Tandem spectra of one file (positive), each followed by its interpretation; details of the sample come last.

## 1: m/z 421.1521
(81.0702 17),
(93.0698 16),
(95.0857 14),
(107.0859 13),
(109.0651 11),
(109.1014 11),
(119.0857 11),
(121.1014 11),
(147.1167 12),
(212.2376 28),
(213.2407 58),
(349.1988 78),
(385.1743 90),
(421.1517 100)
Best ion formula, uncertain: C18H32Cl2NaO5+. Eluted at 545 s.
Peak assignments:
421.1517 = C18H32Cl2NaO5+ precursor
385.1743 = C18H31ClNaO5+ loss of HCl
147.1167 = C11H15+
121.1014 = C9H13+
119.0857 = C9H11+
109.1014 = C8H13+
109.0651 = C7H9O+
107.0859 = C8H11+
95.0857 = C7H11+
93.0698 = C7H9+
81.0702 = C6H9+

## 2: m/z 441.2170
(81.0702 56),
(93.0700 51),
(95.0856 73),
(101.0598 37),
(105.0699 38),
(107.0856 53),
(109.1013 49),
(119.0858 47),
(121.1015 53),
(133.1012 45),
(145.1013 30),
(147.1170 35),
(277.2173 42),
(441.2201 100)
Best ion formula, uncertain: C28H29N2O3+. This ion alone may not settle the call. Eluted at 587 s.
Peak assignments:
441.2201 = C28H29N2O3+ precursor
147.1170 = C11H15+
145.1013 = C11H13+
133.1012 = C10H13+
121.1015 = C9H13+
119.0858 = C9H11+
109.1013 = C8H13+
107.0856 = C8H11+
105.0699 = C8H9+
101.0598 = C5H9O2+
95.0856 = C7H11+
93.0700 = C7H9+
81.0702 = C6H9+

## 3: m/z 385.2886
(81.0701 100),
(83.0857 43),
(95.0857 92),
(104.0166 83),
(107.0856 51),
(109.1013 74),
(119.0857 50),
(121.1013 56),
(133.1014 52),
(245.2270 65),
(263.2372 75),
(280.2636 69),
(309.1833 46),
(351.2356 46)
Fragments with one fitting formula: 133.1014 C10H13+, 121.1013 C9H13+, 119.0857 C9H11+, 109.1013 C8H13+, 107.0856 C8H11+, 95.0857 C7H11+, 83.0857 C6H11+, 81.0701 C6H9+. Formula candidates: C21H41N2O2S+, score 0.22. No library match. Eluted at 577 s.

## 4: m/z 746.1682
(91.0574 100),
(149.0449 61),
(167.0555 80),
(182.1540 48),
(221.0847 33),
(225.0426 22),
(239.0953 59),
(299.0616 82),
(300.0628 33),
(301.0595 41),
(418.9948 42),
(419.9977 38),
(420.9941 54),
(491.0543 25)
Fragments with one fitting formula: 149.0449 C5H9O5+. No formula scored well. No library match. Eluted at 743 s.

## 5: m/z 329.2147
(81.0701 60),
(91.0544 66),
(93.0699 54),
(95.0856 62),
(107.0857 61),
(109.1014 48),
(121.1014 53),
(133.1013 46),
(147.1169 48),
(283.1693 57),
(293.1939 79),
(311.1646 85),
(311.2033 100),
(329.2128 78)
Best ion formula, uncertain: C18H33O3S+. This spectrum alone may not be enough to confirm it. Eluted at 561 s.
Peak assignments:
329.2128 = C18H33O3S+ precursor
311.2033 = C18H31O2S+ loss of H2O
293.1939 = C18H29OS+ loss of 2 H2O
147.1169 = C11H15+ loss of C7H18O3S
133.1013 = C10H13+ loss of C8H20O3S
121.1014 = C9H13+
109.1014 = C8H13+
107.0857 = C8H11+
95.0856 = C7H11+
93.0699 = C7H9+
91.0544 = C7H7+
81.0701 = C6H9+

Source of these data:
Source given for the study: environmental samples
Instrument: Q Exactive
Study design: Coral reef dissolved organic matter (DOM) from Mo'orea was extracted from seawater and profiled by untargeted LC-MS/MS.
Method: Q Exactive LC-MS/MS, PPL extract
Material: seawater DOM (PPL extract)
Setting: coral reef, Mo'orea
Project: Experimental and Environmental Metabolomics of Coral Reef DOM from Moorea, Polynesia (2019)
